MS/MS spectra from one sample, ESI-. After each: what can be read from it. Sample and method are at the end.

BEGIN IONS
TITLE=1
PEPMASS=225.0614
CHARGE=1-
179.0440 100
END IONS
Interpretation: Tentative composition C7H13O8-. A better scan would help confirm this. Much of the strong signal is not assigned to this ion. Retention time: 1372 s. Collision energy 35.

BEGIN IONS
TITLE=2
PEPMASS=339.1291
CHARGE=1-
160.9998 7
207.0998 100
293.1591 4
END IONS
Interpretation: Tentative composition C13H23O10-. A better scan would help confirm this. Much of the strong signal is not assigned to this ion. Retention time: 1399 s. Collision energy 35.

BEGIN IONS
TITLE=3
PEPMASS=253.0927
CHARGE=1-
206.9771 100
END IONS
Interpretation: Tentative composition C9H17O8-. A better scan would help confirm this. Much of the strong signal is not assigned to this ion. Retention time: 1422 s. Collision energy 35.

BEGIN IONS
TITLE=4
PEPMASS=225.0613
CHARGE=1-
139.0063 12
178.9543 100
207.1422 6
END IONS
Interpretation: Tentative composition C7H13O8-. Much of the strong signal is not assigned to this ion. Retention time: 1397 s. Collision energy 35.

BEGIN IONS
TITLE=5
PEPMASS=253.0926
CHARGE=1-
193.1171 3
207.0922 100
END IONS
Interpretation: Tentative composition C9H17O8-. Much of the strong signal is not assigned to this ion. Retention time: 1373 s. Collision energy 35.

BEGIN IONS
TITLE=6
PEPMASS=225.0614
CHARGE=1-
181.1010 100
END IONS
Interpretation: Tentative composition C7H13O8-. A better scan would help confirm this. Much of the strong signal is not assigned to this ion. Retention time: 1369 s. Collision energy 35.

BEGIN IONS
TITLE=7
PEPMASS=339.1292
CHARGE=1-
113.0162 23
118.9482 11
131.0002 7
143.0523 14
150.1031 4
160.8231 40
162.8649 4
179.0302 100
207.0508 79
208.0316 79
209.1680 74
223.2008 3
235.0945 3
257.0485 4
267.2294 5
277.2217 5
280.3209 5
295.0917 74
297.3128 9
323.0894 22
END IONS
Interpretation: Tentative composition C13H23O10-. A better scan would help confirm this. Much of the strong signal is not assigned to this ion. Retention time: 1396 s. Collision energy 35.

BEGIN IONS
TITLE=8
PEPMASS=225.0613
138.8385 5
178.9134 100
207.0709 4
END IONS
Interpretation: Tentative composition C7H13O8-. Much of the strong signal is not assigned to this ion. Retention time: 1394 s. Collision energy 35.

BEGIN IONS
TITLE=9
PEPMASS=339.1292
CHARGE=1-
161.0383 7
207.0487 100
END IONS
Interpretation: Tentative composition C13H23O10-. A better scan would help confirm this. Much of the strong signal is not assigned to this ion. Retention time: 1397 s. Collision energy 35.

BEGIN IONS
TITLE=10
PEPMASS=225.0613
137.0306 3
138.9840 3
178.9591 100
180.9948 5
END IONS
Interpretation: Tentative composition C7H13O8-. Much of the strong signal is not assigned to this ion. Retention time: 1392 s. Collision energy 35.

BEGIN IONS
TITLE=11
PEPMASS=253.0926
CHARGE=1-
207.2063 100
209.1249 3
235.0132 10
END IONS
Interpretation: Tentative composition C9H17O8-. A better scan would help confirm this. Much of the strong signal is not assigned to this ion. Retention time: 1400 s. Collision energy 35.

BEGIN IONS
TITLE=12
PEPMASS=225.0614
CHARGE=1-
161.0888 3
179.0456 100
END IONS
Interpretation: Tentative composition C7H13O8-. A better scan would help confirm this. Much of the strong signal is not assigned to this ion. Retention time: 1368 s. Collision energy 35.

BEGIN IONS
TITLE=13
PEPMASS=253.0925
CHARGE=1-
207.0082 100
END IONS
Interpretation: Tentative composition C9H17O8-. A better scan would help confirm this. Much of the strong signal is not assigned to this ion. Retention time: 1399 s. Collision energy 35.

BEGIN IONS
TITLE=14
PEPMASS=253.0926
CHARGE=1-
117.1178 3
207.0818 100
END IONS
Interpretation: Tentative composition C9H17O8-. Much of the strong signal is not assigned to this ion. Retention time: 1375 s. Collision energy 35.

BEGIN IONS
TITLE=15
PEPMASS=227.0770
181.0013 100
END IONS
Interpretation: The ion is C7H15O8-. Another ion of the same compound would help confirm this. Much of the strong signal is not assigned to this ion. Retention time: 1393 s. Collision energy 35.

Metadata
Listed for the study as a whole: Petroselinum crispum, blank sample
Instrument: LTQ-FT (Thermo Fisher Scientific)
Run details: treatment: cultivation shelf grown; cultivar: Paramount; tissue: shoot; organism: Petroselinum crispum
Project: LC-MS analysis of parsley
